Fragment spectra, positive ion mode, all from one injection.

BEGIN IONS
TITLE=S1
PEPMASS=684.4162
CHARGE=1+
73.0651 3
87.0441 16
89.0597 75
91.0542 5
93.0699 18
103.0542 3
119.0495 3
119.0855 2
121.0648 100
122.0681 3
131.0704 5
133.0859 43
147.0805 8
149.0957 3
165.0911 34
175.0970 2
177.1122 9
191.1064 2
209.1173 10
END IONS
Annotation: Tentatively OCCOCCOCCOCCOCCOCCOCCOCCOCCOCCOCCOCCOCCOc1ccccc1 (C32H58O14, [M+NH4]+). Estimated probability 0.61. RT = 4.3 min.
Candidates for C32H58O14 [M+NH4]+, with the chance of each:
OCCOCCOCCOCCOCCOCCOCCOCCOCCOCCOCCOCCOCCOc1ccccc1 61%
none of these 39%

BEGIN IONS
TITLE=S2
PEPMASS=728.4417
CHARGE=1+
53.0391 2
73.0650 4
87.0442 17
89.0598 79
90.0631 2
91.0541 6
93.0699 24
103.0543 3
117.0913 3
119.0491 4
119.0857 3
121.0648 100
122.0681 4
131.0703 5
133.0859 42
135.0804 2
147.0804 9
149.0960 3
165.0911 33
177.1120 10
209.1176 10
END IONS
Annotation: Assigned ions: 133.0859 C6H13O3+, 121.0648 C8H9O+, 89.0598 C4H9O2+. Tentatively OCCOCCOCCOCCOCCOCCOCCOCCOCCOCCOCCOCCOCCOCCOc1ccccc1 (C34H62O15, [M+NH4]+). Estimated probability 0.64. RT = 4.4 min.
Candidates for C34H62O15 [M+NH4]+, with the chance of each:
OCCOCCOCCOCCOCCOCCOCCOCCOCCOCCOCCOCCOCCOCCOc1ccccc1 64%
none of these 36%

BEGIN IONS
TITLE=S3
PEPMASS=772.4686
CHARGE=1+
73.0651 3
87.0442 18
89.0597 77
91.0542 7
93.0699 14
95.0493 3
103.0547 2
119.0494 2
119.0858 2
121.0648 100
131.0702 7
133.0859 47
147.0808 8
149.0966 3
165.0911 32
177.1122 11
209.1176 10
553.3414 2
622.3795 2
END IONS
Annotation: Likely OCCOCCOCCOCCOCCOCCOCCOCCOCCOCCOCCOCCOCCOCCOCCOc1ccccc1 (C36H66O16, [M+NH4]+). Estimated probability 0.72. RT = 4.4 min.
Candidates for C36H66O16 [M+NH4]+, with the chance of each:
OCCOCCOCCOCCOCCOCCOCCOCCOCCOCCOCCOCCOCCOCCOCCOc1ccccc1 72%
none of these 28%

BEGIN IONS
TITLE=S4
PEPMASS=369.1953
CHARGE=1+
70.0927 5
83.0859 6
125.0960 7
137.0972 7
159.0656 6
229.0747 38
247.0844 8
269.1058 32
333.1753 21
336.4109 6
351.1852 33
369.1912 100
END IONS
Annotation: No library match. Candidate ion formulas, none certain: C16H35O5P2+ (74% of fragment height). If right, neutral C16H34O5P2, [M+H]+. Under C16H35O5P2+: main product ions: 351.1852 C16H33O4P2+, 333.1753 C16H31O3P2+, 269.1058 C10H23O4P2+, 229.0747 C7H19O4P2+, 125.0960 C8H13O+, 83.0859 C6H11+. Mass differences fit H2O to 351.1852, 2 H2O to 333.1753. RT = 4.4 min

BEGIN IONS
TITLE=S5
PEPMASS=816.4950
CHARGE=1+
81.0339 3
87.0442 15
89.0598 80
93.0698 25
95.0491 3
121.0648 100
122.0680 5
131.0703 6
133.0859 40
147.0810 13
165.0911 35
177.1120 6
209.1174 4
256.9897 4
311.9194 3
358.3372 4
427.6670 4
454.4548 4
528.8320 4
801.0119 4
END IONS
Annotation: Ion C38H74NO17+, likely [M+NH4]+ of C38H70O17; structure open. Estimated probability 0.76. RT = 4.5 min.
Candidates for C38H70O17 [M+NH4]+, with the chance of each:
OCCOCCOCCOCCOCCOCCOCCOCCOCCOCCOCCOCCOCCOCCOCCOCCOc1ccccc1 (in silico) 21%
none of these 79%

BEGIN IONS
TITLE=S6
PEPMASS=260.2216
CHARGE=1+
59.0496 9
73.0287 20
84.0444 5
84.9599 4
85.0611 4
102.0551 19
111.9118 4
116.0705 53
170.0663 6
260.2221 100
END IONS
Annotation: Likely CCCCCCCCCCNC(C(=O)O)C(C)O or a close isomer (C14H29NO3, [M+H]+). Estimated probability 0.71. RT = 4.5 min.
Candidates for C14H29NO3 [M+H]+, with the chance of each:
CCCCCCCCCCNC(C(=O)O)C(C)O 40%
CCCCCCCCC(C)NC(C(=O)O)C(C)O 4%
none of these 56%

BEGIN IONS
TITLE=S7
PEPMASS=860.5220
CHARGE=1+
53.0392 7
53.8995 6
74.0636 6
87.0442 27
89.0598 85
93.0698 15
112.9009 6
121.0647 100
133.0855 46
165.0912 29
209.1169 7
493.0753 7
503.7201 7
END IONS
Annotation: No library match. No formula scored well. Small ions: 93.0698 C7H9+, 89.0598 C4H9O2+, 87.0442 C4H7O2+. RT = 4.5 min

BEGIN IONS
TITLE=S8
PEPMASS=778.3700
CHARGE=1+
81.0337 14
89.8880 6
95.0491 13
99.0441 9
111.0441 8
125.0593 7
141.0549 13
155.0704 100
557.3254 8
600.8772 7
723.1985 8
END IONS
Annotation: Ion formula probably C32H60NO20+. Estimated probability 0.66. RT = 4.5 min

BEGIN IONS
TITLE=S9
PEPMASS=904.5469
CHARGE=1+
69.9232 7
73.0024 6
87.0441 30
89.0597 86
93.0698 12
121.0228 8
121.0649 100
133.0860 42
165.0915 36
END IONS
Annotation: Tentatively OCCOCCOCCOCCOCCOCCOCCOCCOCCOCCOCCOCCOCCOCCOCCOCCOCCOCCOc1ccccc1 (C42H78O19, [M+NH4]+). Estimated probability 0.63. RT = 4.5 min.
Candidates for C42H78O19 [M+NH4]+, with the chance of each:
OCCOCCOCCOCCOCCOCCOCCOCCOCCOCCOCCOCCOCCOCCOCCOCCOCCOCCOc1ccccc1 63%
none of these 37%

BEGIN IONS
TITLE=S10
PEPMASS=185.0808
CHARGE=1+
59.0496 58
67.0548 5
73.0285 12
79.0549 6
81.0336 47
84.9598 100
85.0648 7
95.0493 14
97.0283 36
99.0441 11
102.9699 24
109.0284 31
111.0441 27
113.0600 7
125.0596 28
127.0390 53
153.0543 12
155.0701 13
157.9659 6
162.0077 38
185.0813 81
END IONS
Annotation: Peaks explained: 127.0390 C6H7O3+, 97.0283 C5H5O2+, 81.0336 C5H5O+, 59.0496 C3H7O+. Ion formula C9H13O4+; adduct and structure open. Estimated probability 1.00. RT = 4.5 min

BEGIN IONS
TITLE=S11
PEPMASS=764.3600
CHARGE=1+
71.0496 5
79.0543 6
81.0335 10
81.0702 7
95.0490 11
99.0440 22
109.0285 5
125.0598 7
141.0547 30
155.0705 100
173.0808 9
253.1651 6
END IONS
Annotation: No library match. No formula scored well. Small ions: 155.0705 C8H11O3+, 141.0547 C7H9O3+, 99.0440 C5H7O2+. RT = 4.6 min

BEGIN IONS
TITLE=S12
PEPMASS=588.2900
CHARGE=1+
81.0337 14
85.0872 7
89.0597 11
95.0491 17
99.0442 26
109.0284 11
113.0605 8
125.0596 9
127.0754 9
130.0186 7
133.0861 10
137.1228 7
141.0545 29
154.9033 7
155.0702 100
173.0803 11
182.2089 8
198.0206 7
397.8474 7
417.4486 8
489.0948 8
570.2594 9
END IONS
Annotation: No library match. No formula scored well. Small ions: 99.0442 C5H7O2+, 95.0491 C6H7O+, 81.0337 C5H5O+. RT = 4.6 min

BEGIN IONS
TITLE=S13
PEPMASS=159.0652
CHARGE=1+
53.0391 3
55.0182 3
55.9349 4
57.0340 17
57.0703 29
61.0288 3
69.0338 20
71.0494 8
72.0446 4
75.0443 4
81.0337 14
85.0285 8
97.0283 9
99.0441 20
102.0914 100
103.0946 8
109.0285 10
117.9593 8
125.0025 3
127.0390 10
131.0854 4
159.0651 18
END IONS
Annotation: Ion C7H11O4+, likely [M+H]+ of C7H10O4; structure open. Estimated probability 0.71. RT = 4.6 min

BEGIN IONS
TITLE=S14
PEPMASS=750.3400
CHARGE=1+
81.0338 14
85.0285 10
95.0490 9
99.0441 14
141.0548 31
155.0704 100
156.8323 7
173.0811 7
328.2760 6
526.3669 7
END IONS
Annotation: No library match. No formula scored well. Small ions: 155.0704 C8H11O3+, 141.0548 C7H9O3+, 99.0441 C5H7O2+. RT = 4.6 min

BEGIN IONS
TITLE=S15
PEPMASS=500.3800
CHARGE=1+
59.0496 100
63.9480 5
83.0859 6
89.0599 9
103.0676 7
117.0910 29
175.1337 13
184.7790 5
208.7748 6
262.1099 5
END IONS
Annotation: Peaks explained: 175.1337 C9H19O3+, 117.0910 C6H13O2+, 89.0599 C4H9O2+, 83.0859 C6H11+, 59.0496 C3H7O+. Tentatively PPG (8), CC(O)COC(C)COC(C)COC(C)COC(C)COC(C)COC(C)COC(C)CO (C24H50O9, [M+NH4]+). Estimated probability 0.70. RT = 4.6 min.
Candidates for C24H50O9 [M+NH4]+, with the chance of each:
PPG (8), CC(O)COC(C)COC(C)COC(C)COC(C)COC(C)COC(C)COC(C)CO 70%
CC(O)COC(C)COC(C)COC(C)COCC(C)OCC(C)OCC(C)OCC(C)O 6%
none of these 24%

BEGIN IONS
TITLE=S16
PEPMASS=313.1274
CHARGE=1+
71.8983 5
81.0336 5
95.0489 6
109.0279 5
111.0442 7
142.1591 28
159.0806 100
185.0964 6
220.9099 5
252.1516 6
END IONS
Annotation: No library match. No formula scored well. Small ions: 111.0442 C6H7O2+, 81.0336 C5H5O+. RT = 4.6 min

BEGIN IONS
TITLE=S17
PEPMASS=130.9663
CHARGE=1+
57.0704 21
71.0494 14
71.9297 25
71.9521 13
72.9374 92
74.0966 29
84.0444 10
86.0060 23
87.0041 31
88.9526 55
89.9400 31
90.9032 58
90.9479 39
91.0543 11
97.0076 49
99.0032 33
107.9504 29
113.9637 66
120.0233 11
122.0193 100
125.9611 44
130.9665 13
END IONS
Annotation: Reads as iron adduct ion (FeC2H5NO2+). Estimated probability 0.97. RT = 4.6 min

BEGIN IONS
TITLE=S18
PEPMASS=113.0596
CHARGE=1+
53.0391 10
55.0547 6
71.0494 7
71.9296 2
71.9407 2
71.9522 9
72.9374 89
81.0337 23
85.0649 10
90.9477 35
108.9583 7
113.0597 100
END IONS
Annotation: Assigned ions: 85.0649 C5H9O+, 81.0337 C5H5O+, 53.0391 C4H5+. Ion C6H9O2+, likely [M+H]+ of C6H8O2; structure open. RT = 4.6 min

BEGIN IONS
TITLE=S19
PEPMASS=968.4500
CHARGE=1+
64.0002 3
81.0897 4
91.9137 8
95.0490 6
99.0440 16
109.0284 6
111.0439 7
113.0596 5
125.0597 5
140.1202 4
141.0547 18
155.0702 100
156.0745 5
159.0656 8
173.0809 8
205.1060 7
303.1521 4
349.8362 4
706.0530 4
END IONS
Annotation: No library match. No formula scored well. Small ions: 141.0547 C7H9O3+, 125.0597 C7H9O2+, 109.0284 C6H5O2+. RT = 4.7 min

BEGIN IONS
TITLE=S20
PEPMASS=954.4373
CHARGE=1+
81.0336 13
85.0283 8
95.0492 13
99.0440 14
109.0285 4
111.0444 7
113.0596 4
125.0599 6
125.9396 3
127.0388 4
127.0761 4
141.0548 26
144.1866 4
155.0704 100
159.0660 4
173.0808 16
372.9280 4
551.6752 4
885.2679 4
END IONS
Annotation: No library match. No formula scored well. Small ions: 155.0704 C8H11O3+, 141.0548 C7H9O3+, 99.0440 C5H7O2+. RT = 4.7 min

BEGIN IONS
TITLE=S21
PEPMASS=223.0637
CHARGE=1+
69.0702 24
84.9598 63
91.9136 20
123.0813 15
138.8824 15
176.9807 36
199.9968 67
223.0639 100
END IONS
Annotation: Likely inorganic or metal-containing ion. This scan alone may not settle the call. Estimated probability 0.78. RT = 4.7 min

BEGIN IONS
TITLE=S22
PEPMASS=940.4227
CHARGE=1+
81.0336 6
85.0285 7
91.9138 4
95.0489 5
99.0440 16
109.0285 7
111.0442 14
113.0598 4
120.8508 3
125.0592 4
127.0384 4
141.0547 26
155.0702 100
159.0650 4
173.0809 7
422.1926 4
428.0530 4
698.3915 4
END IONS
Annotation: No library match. No formula scored well. Small ions: 141.0547 C7H9O3+, 111.0442 C6H7O2+, 99.0440 C5H7O2+. RT = 4.7 min

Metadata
Source: Homo sapiens
Mass spectrometer: Q Exactive
Sample metadata: extract: 80% methanol; material: saliva; time: 10:00 h
Title: SEED - Saliva Dataset
MassIVE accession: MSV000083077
